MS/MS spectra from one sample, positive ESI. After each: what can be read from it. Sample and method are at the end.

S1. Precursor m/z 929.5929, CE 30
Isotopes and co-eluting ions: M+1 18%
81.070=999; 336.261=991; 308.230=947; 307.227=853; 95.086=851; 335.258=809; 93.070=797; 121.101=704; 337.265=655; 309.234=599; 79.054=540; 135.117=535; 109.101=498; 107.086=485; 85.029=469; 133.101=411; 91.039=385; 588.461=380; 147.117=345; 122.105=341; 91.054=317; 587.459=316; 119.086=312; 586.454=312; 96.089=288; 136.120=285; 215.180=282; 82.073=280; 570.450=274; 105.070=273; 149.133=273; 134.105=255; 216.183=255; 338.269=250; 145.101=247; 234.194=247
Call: Low-mass fragments fit 121.101 C9H13+, 95.086 C7H11+, 93.070 C7H9+, 81.070 C6H9+, 79.054 C6H7+. No confident formula. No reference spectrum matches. tR 3.6 min.

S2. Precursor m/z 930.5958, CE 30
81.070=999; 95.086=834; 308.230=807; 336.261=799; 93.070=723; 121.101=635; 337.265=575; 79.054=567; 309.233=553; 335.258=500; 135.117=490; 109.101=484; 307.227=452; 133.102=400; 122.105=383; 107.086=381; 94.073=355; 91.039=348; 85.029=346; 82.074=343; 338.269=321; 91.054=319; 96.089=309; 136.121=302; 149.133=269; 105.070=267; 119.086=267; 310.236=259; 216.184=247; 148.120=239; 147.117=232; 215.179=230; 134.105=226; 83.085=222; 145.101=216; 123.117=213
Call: Low-mass fragments fit 121.101 C9H13+, 95.086 C7H11+, 93.070 C7H9+, 81.070 C6H9+, 79.054 C6H7+. No confident formula. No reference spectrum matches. tR 3.6 min.

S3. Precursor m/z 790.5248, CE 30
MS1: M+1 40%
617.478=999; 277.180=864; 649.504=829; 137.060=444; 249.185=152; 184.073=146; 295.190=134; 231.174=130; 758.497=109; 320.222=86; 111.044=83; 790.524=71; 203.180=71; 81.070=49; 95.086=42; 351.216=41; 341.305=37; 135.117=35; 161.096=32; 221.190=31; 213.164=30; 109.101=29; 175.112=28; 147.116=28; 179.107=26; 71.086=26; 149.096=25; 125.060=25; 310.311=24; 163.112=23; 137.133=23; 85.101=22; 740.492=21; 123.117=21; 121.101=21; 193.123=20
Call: Losses from the precursor: CH4O to 758.497, C2H8NO4P to 649.504. Assigned ions: 649.504 C39H69O7+, 617.478 C38H65O6+, 277.180 C17H25O3+, 249.185 C16H25O2+, 184.073 C5H15NO4P+, 137.060 C8H9O2+. Ion formula probably C41H77NO11P+. Likely class: Glycerophospholipids. tR 3.6 min.

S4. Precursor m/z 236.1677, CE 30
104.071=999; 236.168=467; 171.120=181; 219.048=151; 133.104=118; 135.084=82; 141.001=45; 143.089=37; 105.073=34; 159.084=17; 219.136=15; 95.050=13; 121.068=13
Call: Low-mass fragments fit 104.071 C4H10NO2+. Formula candidates: C11H26NO2S+, score 0.34. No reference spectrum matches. tR 3.6 min.

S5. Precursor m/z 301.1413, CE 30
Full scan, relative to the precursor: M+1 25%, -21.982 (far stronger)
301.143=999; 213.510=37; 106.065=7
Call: Ion formula C16H22NaO4+; adduct and structure open. This ion alone may not settle the call. tR 3.6 min.

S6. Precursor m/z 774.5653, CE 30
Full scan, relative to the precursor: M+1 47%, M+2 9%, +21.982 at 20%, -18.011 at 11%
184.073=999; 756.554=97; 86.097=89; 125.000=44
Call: Peaks explained: 756.554 C42H79NO8P+, 184.073 C5H15NO4P+. Probably PC 34:2;O, C42H80NO9P, as [M+H]+. tR 3.6 min.

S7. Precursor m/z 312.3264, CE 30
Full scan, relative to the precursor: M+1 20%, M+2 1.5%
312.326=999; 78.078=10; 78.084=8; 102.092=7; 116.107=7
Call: Ion formula C20H42NO+; adduct and structure open. A better scan would help confirm this. tR 3.6 min.

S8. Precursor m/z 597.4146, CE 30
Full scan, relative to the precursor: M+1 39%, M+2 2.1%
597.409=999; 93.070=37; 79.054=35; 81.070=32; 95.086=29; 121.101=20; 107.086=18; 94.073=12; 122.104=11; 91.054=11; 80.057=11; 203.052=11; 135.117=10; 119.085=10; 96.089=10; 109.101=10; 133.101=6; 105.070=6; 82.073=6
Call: Low-mass fragments fit 121.101 C9H13+, 95.086 C7H11+, 93.070 C7H9+, 81.070 C6H9+, 79.054 C6H7+. Formula candidates: C37H57O6+, score 0.22. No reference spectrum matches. tR 3.6 min.

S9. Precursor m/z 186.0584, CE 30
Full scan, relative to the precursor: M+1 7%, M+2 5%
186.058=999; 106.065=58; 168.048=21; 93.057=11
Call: Losses from the precursor: H2O to 168.048. Ion formula probably C8H12NO2S+. The call may need more than this one scan. tR 3.6 min.

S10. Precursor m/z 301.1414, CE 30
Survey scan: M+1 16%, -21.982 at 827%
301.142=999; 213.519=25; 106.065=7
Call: Ion formula C16H22NaO4+; adduct and structure open. This ion alone may not settle the call. tR 3.7 min.

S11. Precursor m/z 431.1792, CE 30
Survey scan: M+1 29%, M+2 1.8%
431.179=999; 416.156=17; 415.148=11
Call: Ion formula probably C26H27N2O2S+. tR 3.7 min.
Ranked candidates for C26H26N2O2S [M+H]+: CC(C)(C)c1ccc2oc(-c3ccc(-c4nc5cc(C(C)(C)C)ccc5o4)s3)nc2c1: 32%; CC1(C)CCN2CCC(C)(C)c3c2c1cc1cc(-c2nc4ccccc4s2)c(=O)oc31: 21%; none of these: 47%

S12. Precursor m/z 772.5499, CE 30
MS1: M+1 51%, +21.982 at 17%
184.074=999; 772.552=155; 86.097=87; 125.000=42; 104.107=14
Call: Fragments: 184.074 C5H15NO4P+, 125.000 C2H6O4P+, 86.097 C5H12N+. Probably PC 34:3;O, C42H78NO9P, as [M+H]+. tR 3.7 min.

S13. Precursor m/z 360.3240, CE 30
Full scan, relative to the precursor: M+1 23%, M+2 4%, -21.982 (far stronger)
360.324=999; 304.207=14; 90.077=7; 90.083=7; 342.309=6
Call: Ion formula C22H43NNaO+; adduct and structure open. This ion alone may not settle the call. tR 3.7 min.

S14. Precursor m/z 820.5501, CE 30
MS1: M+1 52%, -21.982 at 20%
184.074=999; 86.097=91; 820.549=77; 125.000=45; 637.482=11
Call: Fragments: 184.074 C5H15NO4P+, 125.000 C2H6O4P+, 86.097 C5H12N+. Probably PC 38:7;O, C46H78NO9P, as [M+H]+. tR 3.7 min.

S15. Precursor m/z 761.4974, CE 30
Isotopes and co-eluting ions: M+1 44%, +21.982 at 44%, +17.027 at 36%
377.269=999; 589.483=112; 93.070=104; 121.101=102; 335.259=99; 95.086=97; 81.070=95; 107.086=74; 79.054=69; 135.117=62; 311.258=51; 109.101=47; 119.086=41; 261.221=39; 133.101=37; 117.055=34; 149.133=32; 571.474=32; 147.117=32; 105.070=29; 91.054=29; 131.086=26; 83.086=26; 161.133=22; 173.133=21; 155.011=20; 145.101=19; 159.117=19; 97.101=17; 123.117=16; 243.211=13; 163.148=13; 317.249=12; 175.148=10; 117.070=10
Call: Ion formula probably C40H74O11P+. tR 3.7 min.

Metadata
Organism: Arabidopsis thaliana
Acquired on: Thermo Q Exactive HF hybrid Orbitrap
Run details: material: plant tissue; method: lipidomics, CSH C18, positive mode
Project: Arabidopsis Nit1 knockout metabolomics
